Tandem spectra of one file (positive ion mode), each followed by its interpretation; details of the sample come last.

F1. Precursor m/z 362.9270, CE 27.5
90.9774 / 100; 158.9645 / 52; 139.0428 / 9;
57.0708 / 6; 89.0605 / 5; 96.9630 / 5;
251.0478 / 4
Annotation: Likely salt cluster ion: C5H5O10Na6+. Confidence 0.94. Retention time: 16.3 min.

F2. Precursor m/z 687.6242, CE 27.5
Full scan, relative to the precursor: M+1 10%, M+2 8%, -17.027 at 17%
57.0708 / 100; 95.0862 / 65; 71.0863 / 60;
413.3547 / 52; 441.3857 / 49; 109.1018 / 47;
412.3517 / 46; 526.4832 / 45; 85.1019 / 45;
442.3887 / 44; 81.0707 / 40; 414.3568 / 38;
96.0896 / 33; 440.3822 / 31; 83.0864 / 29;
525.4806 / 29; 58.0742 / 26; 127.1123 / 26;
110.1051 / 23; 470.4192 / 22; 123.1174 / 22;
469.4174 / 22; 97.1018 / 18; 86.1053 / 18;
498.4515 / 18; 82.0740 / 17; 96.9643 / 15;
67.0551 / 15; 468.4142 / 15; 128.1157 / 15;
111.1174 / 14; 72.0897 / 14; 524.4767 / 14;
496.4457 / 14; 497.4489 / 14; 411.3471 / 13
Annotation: Small ions: 127.1123 C8H15O+, 111.1174 C8H15+, 109.1018 C8H13+, 97.1018 C7H13+, 95.0862 C7H11+, 85.1019 C6H13+, 83.0864 C6H11+, 81.0707 C6H9+, 71.0863 C5H11+, 67.0551 C5H7+. Retention time: 16.3 min.

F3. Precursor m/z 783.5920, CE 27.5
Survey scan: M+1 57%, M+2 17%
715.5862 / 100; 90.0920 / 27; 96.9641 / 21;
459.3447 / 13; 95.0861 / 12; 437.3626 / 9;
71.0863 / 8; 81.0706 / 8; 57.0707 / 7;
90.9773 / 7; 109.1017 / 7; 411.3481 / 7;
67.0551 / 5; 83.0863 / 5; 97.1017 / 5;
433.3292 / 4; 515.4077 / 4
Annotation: The ion is C47H84KO6+. Another ion of the same compound would help confirm this. Retention time: 16.3 min.

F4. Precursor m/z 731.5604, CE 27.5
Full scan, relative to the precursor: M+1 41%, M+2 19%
83.0864 / 100 = C6H11+; 96.9622 / 88; 57.0708 / 85 = C4H9+;
96.9654 / 84; 71.0863 / 69 = C5H11+; 69.0456 / 68;
95.0861 / 66 = C7H11+; 69.0708 / 56 = C5H9+; 85.1020 / 56 = C6H13+;
217.8683 / 47; 542.2327 / 47; 190.9685 / 45;
83.0500 / 44 = C5H7O+; 136.0029 / 42; 90.9740 / 40;
73.9622 / 40; 170.0700 / 39; 117.0109 / 35
Annotation: Tentatively the lipid PA 38:1 (C41H79O8P, [M+H]+). This scan alone may not settle the call. Confidence 0.68. Retention time: 16.4 min.

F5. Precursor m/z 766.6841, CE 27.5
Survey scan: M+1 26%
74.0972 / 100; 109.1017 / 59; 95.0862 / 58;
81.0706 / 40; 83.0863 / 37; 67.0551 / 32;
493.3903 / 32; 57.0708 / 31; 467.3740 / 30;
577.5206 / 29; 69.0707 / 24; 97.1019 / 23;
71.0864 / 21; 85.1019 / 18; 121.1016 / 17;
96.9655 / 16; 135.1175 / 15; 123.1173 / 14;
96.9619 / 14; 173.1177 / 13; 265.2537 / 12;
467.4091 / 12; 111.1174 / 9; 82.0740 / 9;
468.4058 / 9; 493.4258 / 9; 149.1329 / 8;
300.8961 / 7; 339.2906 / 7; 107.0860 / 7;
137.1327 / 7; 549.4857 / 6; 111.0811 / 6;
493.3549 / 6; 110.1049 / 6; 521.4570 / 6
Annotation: Small ions: 111.1174 C8H15+, 111.0811 C7H11O+, 109.1017 C8H13+, 107.0860 C8H11+, 97.1019 C7H13+, 95.0862 C7H11+, 85.1019 C6H13+, 83.0863 C6H11+, 81.0706 C6H9+, 74.0972 C4H12N+, 71.0864 C5H11+, 69.0707 C5H9+, 67.0551 C5H7+. Retention time: 16.4 min.

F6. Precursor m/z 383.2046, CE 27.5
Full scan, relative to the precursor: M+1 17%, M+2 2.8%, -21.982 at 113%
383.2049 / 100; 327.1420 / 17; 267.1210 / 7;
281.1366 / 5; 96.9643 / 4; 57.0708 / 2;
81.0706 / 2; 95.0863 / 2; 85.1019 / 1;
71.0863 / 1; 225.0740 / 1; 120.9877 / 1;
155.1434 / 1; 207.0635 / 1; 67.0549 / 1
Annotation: The ion is C18H32NaO7+. Retention time: 16.4 min.

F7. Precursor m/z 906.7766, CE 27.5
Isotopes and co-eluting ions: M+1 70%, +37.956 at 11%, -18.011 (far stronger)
95.0862 / 100 = C7H11+; 81.0706 / 81 = C6H9+; 83.0863 / 59 = C6H11+;
109.1017 / 58 = C8H13+; 577.5201 / 57; 67.0551 / 51 = C5H7+;
69.0707 / 44 = C5H9+; 97.1018 / 41 = C7H13+; 135.1172 / 40;
71.0863 / 40 = C5H11+; 277.2167 / 36 = C18H29O2+; 121.1017 / 34;
261.2218 / 33 = C18H29O+; 123.1173 / 33; 93.0705 / 30 = C7H9+;
149.1329 / 29; 85.1019 / 27 = C6H13+; 107.0862 / 24 = C8H11+;
226.9520 / 20; 605.5490 / 19; 147.1173 / 18 = C11H15+;
96.9630 / 18; 79.0549 / 18 = C6H7+; 163.1485 / 18 = C12H19+;
313.2740 / 17; 111.1173 / 17 = C8H15+; 161.1328 / 17 = C12H17+;
339.2897 / 15; 133.1015 / 15 = C10H13+; 599.5048 / 15;
265.2533 / 15 = C18H33O+; 119.0861 / 15 = C9H11+; 91.0549 / 14 = C7H7+;
243.2107 / 13; 615.4973 / 13; 137.1328 / 13
Annotation: Ion formula probably C55H104NO8+. Retention time: 16.4 min.

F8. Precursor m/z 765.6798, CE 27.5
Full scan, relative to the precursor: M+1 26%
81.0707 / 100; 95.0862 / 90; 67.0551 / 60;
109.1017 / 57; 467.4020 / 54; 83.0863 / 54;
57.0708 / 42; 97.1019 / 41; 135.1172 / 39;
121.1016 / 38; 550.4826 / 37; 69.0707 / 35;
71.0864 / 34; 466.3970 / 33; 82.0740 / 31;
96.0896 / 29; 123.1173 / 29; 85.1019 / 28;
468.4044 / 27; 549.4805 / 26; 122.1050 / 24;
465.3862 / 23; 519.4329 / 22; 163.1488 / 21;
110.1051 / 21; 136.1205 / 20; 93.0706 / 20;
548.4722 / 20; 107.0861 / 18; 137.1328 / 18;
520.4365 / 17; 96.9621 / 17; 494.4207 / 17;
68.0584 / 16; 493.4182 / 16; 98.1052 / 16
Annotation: Small ions: 163.1488 C12H19+, 109.1017 C8H13+, 107.0861 C8H11+, 97.1019 C7H13+, 95.0862 C7H11+, 93.0706 C7H9+, 85.1019 C6H13+, 83.0863 C6H11+, 81.0707 C6H9+, 71.0864 C5H11+, 69.0707 C5H9+, 67.0551 C5H7+. Retention time: 16.4 min.

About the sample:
Species: Homo sapiens
Mass spectrometer: Thermo Q Exactive Orbitrap
Preparation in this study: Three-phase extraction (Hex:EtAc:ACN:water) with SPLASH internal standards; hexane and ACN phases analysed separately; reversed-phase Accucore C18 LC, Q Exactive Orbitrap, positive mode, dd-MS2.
Extract: hexane phase (neutral lipids)
Clinical group: healthy
Material: adipose tissue
Sample: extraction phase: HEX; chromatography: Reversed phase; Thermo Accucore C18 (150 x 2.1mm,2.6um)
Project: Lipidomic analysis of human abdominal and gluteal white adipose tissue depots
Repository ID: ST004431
